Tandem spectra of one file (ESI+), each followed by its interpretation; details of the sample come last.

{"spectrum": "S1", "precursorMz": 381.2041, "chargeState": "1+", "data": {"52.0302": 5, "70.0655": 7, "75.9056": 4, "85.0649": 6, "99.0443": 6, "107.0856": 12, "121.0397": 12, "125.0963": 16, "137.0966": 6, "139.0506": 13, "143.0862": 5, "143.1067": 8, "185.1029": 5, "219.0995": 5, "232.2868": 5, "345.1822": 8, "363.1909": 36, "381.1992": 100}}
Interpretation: Losses from the precursor: 2 H2O to 345.1822. Low-mass fragments fit 143.1067 C8H15O2+, 139.0506 C6H7N2O2+, 137.0966 C9H13O+, 125.0963 C8H13O+, 107.0856 C8H11+, 99.0443 C5H7O2+, 85.0649 C5H9O+, 70.0655 C4H8N+. Eluted at 2.5 min.

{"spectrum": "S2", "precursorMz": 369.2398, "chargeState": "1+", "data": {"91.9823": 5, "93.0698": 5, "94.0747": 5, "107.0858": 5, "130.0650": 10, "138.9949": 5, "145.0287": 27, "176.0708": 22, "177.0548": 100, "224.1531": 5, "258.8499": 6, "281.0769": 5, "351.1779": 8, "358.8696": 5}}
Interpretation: Low-mass fragments fit 130.0650 C9H8N+, 93.0698 C7H9+. Candidate ion formulas, none certain: C17H38O6P+, score 0.31. Eluted at 2.5 min.

{"spectrum": "S3", "precursorMz": 408.2242, "chargeState": "1+", "data": {"50.9412": 2, "54.9099": 3, "55.0548": [8, "C4H7+"], "59.0496": [5, "C3H7O+"], "67.0548": 4, "69.0340": [4, "C4H5O+"], "83.0493": [6, "C5H7O+"], "83.0856": [4, "C6H11+"], "91.8900": 4, "97.1013": [21, "C7H13+"], "101.0597": [17, "C5H9O2+"], "111.0441": [30, "C6H7O2+"], "125.0965": [33, "C8H13O+"], "129.0549": [15, "C6H9O3+"], "135.0807": [5, "C9H11O+"], "147.0665": 4, "153.0918": [4, "C9H13O2+"], "171.1021": [11, "C9H15O3+"], "185.0808": [28, "C9H13O4+"], "189.1123": [28, "C9H17O4+"], "203.0920": [21, "C9H15O5+"], "227.1281": [100, "C12H19O4+"], "228.2076": 4, "245.1390": [38, "C12H21O5+"], "373.1856": [47, "C18H29O8+ (H2O + NH3 lost)"]}}
Interpretation: Ion formula probably C18H34NO9+. Eluted at 3.5 min.

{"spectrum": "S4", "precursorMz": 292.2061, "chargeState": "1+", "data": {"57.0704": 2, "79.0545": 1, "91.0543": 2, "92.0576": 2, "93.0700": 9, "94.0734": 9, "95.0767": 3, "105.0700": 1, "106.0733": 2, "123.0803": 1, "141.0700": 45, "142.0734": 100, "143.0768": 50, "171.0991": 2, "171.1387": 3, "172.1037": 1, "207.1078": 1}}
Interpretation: The ion is C21H26N+. A better scan would help confirm this. Much of the strong signal is not assigned to this ion. Eluted at 4.2 min.

{"spectrum": "S5", "precursorMz": 348.2379, "chargeState": "1+", "data": {"55.0548": [15, "C4H7+"], "65.9298": 5, "67.0549": [6, "C5H7+"], "69.0703": [14, "C5H9+"], "79.9227": 6, "79.9784": 7, "83.0859": [39, "C6H11+"], "90.9403": 6, "91.8881": 7, "91.8937": 11, "95.0856": [11, "C7H11+"], "97.1012": [28, "C7H13+"], "107.0856": [11, "C8H11+"], "111.0806": [45, "C7H11O+"], "115.0753": [7, "C6H11O2+"], "125.0964": [54, "C8H13O+"], "129.0909": [22, "C7H13O2+"], "135.0807": [17, "C9H11O+"], "139.0755": [22, "C8H11O2+"], "143.0708": [8, "C7H11O3+"], "143.1068": [32, "C8H15O2+"], "151.8818": 7, "153.0912": [16, "C9H13O2+"], "157.0864": [23, "C8H13O3+"], "171.1015": [19, "C9H15O3+"], "175.0965": [13, "C8H15O4+"], "185.1171": [11, "C10H17O3+"], "189.1122": [73, "C9H17O4+"], "203.1280": [100, "C10H19O4+"], "207.8391": 9, "217.1457": [12, "C14H19NO+•"], "280.2018": 8}}
Interpretation: C17H34NO6+; most likely C17H30O6 as [M+NH4]+. No structure assigned. Likely class: Fatty Acyls. Confidence 0.81. Eluted at 4.7 min.
Ranked candidates for C17H30O6 [M+NH4]+: 0.11 O=C(O)CCCCCCCOC(=O)CCCCCCCC(=O)O (in silico); 0.89 something else

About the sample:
Source: Homo sapiens
Instrument: Q Exactive
Material: skin swab
Study: Pharm vs Control Skin study
